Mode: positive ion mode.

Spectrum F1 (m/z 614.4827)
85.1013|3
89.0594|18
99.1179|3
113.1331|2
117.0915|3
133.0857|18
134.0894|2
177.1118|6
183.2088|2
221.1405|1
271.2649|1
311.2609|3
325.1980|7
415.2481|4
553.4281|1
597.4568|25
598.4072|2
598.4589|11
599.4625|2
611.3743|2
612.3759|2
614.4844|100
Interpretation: [M+NH4]+ of C31H64O10; a weak lead is CCCCCCCCCCCCCOCCOCCOCCOCCOCCOCCOCCOCCOCCO or something close to it. Class: Organooxygen compounds. tR 6.6 min.
Fragment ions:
m/z 85.1013 C6H13+
m/z 89.0594 C4H9O2+
m/z 113.1331 C8H17+
m/z 117.0915 C6H13O2+
m/z 133.0857 C6H13O3+
m/z 177.1118 C8H17O4+
m/z 553.4281 C29H61O9+ loss of C2H7NO
m/z 597.4568 C31H65O10+ loss of NH3
m/z 614.4844 C31H68NO10+ precursor
Candidates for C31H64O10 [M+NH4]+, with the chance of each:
CCCCCCCCCCCCCOCCOCCOCCOCCOCCOCCOCCOCCOCCO 37%
CC(C)CCCCCCCCCCOCCOCCOCCOCCOCCOCCOCCOCCOCCO 6%
CCCCCCCCCCC(C)COCCOCCOCCOCCOCCOCCOCCOCCOCCO 4%
something else 53%

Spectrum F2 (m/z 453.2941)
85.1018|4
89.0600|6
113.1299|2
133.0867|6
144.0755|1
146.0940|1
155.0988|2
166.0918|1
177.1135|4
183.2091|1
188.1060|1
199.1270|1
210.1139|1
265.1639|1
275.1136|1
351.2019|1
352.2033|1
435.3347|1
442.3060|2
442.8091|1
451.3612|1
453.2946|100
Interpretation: Low-mass fragments fit 89.0600 C4H9O2+, 85.1018 C6H13+. No confident formula. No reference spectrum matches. tR 6.5 min.

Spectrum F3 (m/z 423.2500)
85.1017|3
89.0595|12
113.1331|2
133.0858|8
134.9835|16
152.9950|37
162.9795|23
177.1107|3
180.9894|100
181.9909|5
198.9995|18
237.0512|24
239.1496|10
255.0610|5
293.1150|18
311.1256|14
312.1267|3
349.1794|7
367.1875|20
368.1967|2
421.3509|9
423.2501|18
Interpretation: [M+H]+ of C20H39O7P, probably dibutyl 2-dibutoxyphosphorylbutanedioate, CCCCOC(=O)CC(C(=O)OCCCC)P(=O)(OCCCC)OCCCC. tR 6.7 min.
Fragment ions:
m/z 89.0595 C4H9O2+
m/z 133.0858 C6H13O3+
m/z 134.9835 C3H4O4P+
m/z 152.9950 C3H6O5P+
m/z 162.9795 C4H4O5P+
m/z 180.9894 C4H6O6P+
m/z 198.9995 C4H8O7P+
m/z 237.0512 C8H14O6P+
m/z 255.0610 C8H16O7P+
m/z 293.1150 C12H22O6P+
m/z 311.1256 C12H24O7P+
m/z 367.1875 C16H32O7P+ loss of C4H8
m/z 423.2501 C20H40O7P+ precursor
Candidates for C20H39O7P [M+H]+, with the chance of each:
dibutyl 2-dibutoxyphosphorylbutanedioate, CCCCOC(=O)CC(C(=O)OCCCC)P(=O)(OCCCC)OCCCC 76%
something else 24%

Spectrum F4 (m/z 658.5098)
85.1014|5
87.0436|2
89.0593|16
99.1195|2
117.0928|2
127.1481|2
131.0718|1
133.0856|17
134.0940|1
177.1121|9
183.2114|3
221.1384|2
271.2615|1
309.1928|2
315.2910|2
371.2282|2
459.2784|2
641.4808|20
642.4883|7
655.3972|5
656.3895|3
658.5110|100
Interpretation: [M+NH4]+ of C33H68O11; a weak lead is C13-Alcohol-10-ethoxylate, CCCCCCCCCCCCCOCCOCCOCCOCCOCCOCCOCCOCCOCCOCCO or something close to it. tR 6.7 min.
Fragment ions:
m/z 85.1014 C6H13+
m/z 87.0436 C4H7O2+
m/z 89.0593 C4H9O2+
m/z 127.1481 C9H19+
m/z 133.0856 C6H13O3+
m/z 177.1121 C8H17O4+
m/z 183.2114 C13H27+
m/z 221.1384 C10H21O5+
m/z 271.2615 C17H35O2+
m/z 371.2282 C16H35O9+
m/z 459.2784 C20H43O11+
m/z 641.4808 C33H69O11+ loss of NH3
m/z 658.5110 C33H72NO11+ precursor
Candidates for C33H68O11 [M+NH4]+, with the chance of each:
C13-Alcohol-10-ethoxylate, CCCCCCCCCCCCCOCCOCCOCCOCCOCCOCCOCCOCCOCCOCCO 40%
CC(C)CCCCCCCCCCOCCOCCOCCOCCOCCOCCOCCOCCOCCOCCO 7%
something else 53%

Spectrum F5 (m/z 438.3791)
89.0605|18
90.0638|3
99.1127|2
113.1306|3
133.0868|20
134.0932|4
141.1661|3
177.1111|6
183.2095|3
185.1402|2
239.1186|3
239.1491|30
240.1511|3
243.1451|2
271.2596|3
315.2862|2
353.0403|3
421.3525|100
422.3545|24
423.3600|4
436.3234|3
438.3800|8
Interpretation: Ion formula probably C23H52NO6+. This scan alone may not settle the call. tR 6.7 min.
Fragment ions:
m/z 239.1491 C10H23O6+
m/z 421.3525 C23H49O6+ loss of NH3
m/z 438.3800 C23H52NO6+ precursor
Candidates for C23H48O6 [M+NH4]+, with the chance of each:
2-[2-[2-[2-(2-tridecoxyethoxy)ethoxy]ethoxy]ethoxy]ethanol, CCCCCCCCCCCCCOCCOCCOCCOCCOCCO 27%
something else 73%

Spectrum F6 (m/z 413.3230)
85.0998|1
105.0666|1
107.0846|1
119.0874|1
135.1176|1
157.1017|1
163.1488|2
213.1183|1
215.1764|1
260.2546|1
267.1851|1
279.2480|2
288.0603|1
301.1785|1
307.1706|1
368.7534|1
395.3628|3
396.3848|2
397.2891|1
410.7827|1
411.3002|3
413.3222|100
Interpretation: Low-mass fragments fit 163.1488 C12H19+, 157.1017 C12H13+, 107.0846 C8H11+. No confident formula. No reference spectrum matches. tR 6.8 min.

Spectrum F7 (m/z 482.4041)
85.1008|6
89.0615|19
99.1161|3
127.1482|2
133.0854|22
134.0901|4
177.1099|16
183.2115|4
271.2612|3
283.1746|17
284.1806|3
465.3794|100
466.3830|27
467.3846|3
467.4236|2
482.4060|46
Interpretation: Ion C25H56NO7+, likely [M+NH4]+ of C25H52O7; structure open. Class: Organooxygen compounds. tR 6.7 min.
Fragment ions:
m/z 85.1008 C6H13+
m/z 183.2115 C13H27+
m/z 283.1746 C12H27O7+
m/z 465.3794 C25H53O7+ loss of NH3
m/z 482.4060 C25H56NO7+ precursor
Candidates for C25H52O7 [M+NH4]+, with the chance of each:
CCCCCCCCCCCCCOCCOCCOCCOCCOCCOCCO 33%
CC(C)CCCCCCCCCCOCCOCCOCCOCCOCCOCCO 15%
something else 52%

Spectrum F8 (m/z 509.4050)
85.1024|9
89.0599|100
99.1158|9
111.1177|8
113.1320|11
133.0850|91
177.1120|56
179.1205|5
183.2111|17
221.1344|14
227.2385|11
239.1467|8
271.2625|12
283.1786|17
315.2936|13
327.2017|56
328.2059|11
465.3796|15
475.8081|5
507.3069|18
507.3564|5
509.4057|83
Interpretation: Ion C27H57O8+, likely [M+H]+ of C27H56O8; structure open. tR 6.7 min.
Fragment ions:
m/z 99.1158 C7H15+
m/z 111.1177 C8H15+
m/z 113.1320 C8H17+
m/z 183.2111 C13H27+
m/z 271.2625 C17H35O2+
m/z 327.2017 C14H31O8+
m/z 465.3796 C25H53O7+ loss of C2H4O
m/z 509.4057 C27H57O8+ precursor
Candidates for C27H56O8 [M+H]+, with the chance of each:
CCCCCCCCCCCCCOCCOCCOCCOCCOCCOCCOCCO 27%
CC(C)CCCCCCCCCCOCCOCCOCCOCCOCCOCCOCCO 11%
something else 62%

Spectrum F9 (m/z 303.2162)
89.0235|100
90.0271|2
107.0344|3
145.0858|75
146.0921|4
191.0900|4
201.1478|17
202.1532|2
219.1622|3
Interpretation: [M+H]+ of C16H30O5, probably dibutyl 2-butoxybutanedioate, CCCCOC(=O)CC(OCCCC)C(=O)OCCCC. tR 6.6 min.
Fragment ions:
m/z 89.0235 C3H5O3+
m/z 145.0858 C7H13O3+
m/z 201.1478 C11H21O3+
Candidates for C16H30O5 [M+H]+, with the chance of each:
dibutyl 2-butoxybutanedioate, CCCCOC(=O)CC(OCCCC)C(=O)OCCCC 72%
bis(2-methylpropyl) 2-(2-methylpropoxy)butanedioate, CC(C)COC(=O)CC(OCC(C)C)C(=O)OCC(C)C 3%
something else 25%

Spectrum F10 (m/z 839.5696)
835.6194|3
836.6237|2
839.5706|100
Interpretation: Ion formula probably C41H84NaO15+. Another ion of the same compound would help confirm this. tR 6.5 min.

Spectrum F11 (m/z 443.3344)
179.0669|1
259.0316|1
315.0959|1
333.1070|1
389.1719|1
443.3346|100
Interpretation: Ion formula probably C23H48NaO6+. Another ion of the same compound would help confirm this. tR 6.6 min.

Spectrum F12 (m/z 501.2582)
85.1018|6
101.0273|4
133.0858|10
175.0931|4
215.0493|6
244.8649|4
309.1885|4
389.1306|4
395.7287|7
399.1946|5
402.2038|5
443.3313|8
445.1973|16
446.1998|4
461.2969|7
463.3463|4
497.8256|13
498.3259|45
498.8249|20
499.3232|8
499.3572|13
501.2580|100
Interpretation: Neutral losses: C4H8 to 445.1973. Low-mass fragments fit 85.1018 C6H13+. No confident formula. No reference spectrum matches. tR 6.6 min.

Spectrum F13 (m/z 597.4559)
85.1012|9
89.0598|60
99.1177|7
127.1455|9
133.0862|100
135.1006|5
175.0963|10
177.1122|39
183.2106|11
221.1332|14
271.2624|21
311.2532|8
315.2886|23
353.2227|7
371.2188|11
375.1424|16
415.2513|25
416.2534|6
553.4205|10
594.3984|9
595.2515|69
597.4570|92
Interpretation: Ion C31H65O10+, likely [M+H]+ of C31H64O10; structure open. Class: Organooxygen compounds. tR 6.7 min.
Fragment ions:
m/z 85.1012 C6H13+
m/z 89.0598 C4H9O2+
m/z 133.0862 C6H13O3+
m/z 135.1006 C6H15O3+
m/z 175.0963 C8H15O4+
m/z 177.1122 C8H17O4+
m/z 183.2106 C13H27+
m/z 221.1332 C17H17+
m/z 271.2624 C17H35O2+
m/z 315.2886 C19H39O3+
m/z 415.2513 C18H39O10+
m/z 597.4570 C31H65O10+ precursor
Candidates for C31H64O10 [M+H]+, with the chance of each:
CCCCCCCCCCCCCOCCOCCOCCOCCOCCOCCOCCOCCOCCO 38%
CC(C)CCCCCCCCCCOCCOCCOCCOCCOCCOCCOCCOCCOCCO 4%
something else 58%

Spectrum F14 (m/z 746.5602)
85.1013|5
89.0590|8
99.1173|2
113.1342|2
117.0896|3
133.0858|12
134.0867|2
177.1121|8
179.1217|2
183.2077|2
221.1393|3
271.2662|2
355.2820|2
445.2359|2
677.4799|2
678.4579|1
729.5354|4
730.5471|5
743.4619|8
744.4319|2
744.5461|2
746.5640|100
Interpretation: Ion C37H80NO13+, likely [M+NH4]+ of C37H76O13; structure open. tR 6.7 min.
Fragment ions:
m/z 85.1013 C6H13+
m/z 89.0590 C4H9O2+
m/z 99.1173 C7H15+
m/z 133.0858 C6H13O3+
m/z 177.1121 C8H17O4+
m/z 221.1393 C10H21O5+
m/z 355.2820 C21H39O4+
m/z 729.5354 C37H77O13+ loss of NH3
m/z 746.5640 C37H80NO13+ precursor
Candidates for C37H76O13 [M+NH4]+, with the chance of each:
CCCCCCCCCCCCCOCCOCCOCCOCCOCCOCCOCCOCCOCCOCCOCCOCCO 43%
CC(C)CCCCCCCCCCOCCOCCOCCOCCOCCOCCOCCOCCOCCOCCOCCOCCO 5%
something else 52%

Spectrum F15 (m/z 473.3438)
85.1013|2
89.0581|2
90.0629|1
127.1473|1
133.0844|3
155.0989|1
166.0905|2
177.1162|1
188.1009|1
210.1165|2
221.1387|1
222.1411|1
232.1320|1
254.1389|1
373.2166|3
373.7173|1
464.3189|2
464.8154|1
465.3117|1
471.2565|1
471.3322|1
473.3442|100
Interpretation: Ion formula probably C24H50NaO7+. This scan alone may not settle the call. tR 6.5 min.

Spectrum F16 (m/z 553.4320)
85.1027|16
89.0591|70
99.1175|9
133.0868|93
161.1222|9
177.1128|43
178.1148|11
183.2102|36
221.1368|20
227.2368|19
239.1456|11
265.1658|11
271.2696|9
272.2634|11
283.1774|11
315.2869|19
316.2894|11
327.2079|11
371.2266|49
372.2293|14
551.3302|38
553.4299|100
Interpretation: Ion formula C29H61O9+; adduct and structure open. This scan alone may not settle the call. tR 6.8 min.

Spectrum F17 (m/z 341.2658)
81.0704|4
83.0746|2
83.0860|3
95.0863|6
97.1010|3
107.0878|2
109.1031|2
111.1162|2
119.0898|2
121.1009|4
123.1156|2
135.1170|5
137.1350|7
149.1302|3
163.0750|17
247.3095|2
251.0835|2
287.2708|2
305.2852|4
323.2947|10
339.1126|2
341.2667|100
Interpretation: Low-mass fragments fit 135.1170 C10H15+, 121.1009 C9H13+, 111.1162 C8H15+, 97.1010 C7H13+, 95.0863 C7H11+, 83.0860 C6H11+, 81.0704 C6H9+. No confident formula. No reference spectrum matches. tR 6.6 min.

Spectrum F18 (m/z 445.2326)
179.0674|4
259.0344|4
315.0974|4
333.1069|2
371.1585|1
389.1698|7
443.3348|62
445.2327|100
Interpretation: Ion formula probably C20H39NaO7P+. tR 6.6 min.

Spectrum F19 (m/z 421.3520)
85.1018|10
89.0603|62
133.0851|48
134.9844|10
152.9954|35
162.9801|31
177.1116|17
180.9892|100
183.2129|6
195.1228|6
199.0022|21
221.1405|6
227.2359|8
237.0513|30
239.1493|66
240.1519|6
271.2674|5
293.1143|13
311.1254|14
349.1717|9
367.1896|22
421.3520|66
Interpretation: Ion C23H49O6+, likely [M+H]+ of C23H48O6; structure open. tR 6.7 min.

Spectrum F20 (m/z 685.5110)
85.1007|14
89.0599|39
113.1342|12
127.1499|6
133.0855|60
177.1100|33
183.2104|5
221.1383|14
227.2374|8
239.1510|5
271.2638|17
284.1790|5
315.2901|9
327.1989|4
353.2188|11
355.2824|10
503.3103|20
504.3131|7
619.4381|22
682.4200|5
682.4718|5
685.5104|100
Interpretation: Ion formula probably C35H73O12+. tR 6.6 min.
Fragment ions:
m/z 85.1007 C6H13+
m/z 89.0599 C4H9O2+
m/z 133.0855 C6H13O3+
m/z 183.2104 C13H27+
m/z 221.1383 C10H21O5+
m/z 227.2374 C15H31O+
m/z 271.2638 C17H35O2+
m/z 315.2901 C19H39O3+
m/z 355.2824 C21H39O4+
m/z 619.4381 C33H63O10+ loss of C2H10O2
m/z 685.5104 C35H73O12+ precursor
Candidates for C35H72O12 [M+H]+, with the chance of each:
CCCCCCCCCCCCCOCCOCCOCCOCCOCCOCCOCCOCCOCCOCCOCCO 41%
something else 59%

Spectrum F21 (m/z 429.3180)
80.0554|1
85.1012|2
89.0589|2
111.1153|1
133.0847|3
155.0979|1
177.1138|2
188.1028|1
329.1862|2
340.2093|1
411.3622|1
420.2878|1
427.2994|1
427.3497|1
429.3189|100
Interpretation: Ion formula probably C22H46NaO6+. This scan alone may not settle the call. tR 6.5 min.

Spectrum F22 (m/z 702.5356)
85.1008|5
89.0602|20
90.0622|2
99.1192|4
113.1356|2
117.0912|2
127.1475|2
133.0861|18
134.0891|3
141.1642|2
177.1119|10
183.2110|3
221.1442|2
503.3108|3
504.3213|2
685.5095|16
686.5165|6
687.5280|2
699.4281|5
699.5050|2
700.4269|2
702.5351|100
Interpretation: [M+NH4]+ of C35H72O12; a weak lead is CCCCCCCCCCCCCOCCOCCOCCOCCOCCOCCOCCOCCOCCOCCOCCO or something close to it. Class: Organooxygen compounds. tR 6.6 min.
Fragment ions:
m/z 85.1008 C6H13+
m/z 89.0602 C4H9O2+
m/z 117.0912 C6H13O2+
m/z 127.1475 C9H19+
m/z 133.0861 C6H13O3+
m/z 141.1642 C10H21+
m/z 177.1119 C8H17O4+
m/z 183.2110 C13H27+
m/z 685.5095 C35H73O12+ loss of NH3
m/z 702.5351 C35H76NO12+ precursor
Candidates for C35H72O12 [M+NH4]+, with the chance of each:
CCCCCCCCCCCCCOCCOCCOCCOCCOCCOCCOCCOCCOCCOCCOCCO 41%
CC(C)CCCCCCCCCCOCCOCCOCCOCCOCCOCCOCCOCCOCCOCCOCCO 7%
something else 52%

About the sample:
Species: Homo sapiens
Mass spectrometer: maXis
Study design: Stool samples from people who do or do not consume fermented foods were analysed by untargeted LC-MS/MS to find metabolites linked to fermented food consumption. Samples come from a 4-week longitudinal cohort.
Material: feces
Title: Danone fermentation study
Repository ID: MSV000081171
